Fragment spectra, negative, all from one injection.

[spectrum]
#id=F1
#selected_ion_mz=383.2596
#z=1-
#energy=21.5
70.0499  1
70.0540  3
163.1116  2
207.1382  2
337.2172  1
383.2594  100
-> C25H35O3-; most likely C25H36O3 as [M-H]-. No structure assigned. Retention time: 25.7 min.

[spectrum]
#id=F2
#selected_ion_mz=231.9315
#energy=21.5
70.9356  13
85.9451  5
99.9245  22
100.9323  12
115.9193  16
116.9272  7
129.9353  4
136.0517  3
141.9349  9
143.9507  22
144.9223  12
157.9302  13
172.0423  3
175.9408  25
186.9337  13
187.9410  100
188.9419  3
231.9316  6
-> Reads as inorganic or metal-containing ion. Estimated probability 0.80. Retention time: 25.7 min.

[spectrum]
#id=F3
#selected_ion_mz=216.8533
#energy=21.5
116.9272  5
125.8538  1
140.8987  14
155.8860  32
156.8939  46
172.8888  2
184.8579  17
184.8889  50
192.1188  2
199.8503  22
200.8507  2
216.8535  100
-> Reads as inorganic or metal-containing ion. Estimated probability 0.80. The spectrum may be mixed. Retention time: 25.7 min.

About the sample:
Source: Solanum lycopersicum
MS platform: Thermo Q Exactive Plus Orbitrap
Sample: material: roots; strain: Moneymaker; method: C30 reversed phase, negative mode; extract: isopropanol/chloroform/methanol lipid extraction; treatment: control (no waterlogging)
Data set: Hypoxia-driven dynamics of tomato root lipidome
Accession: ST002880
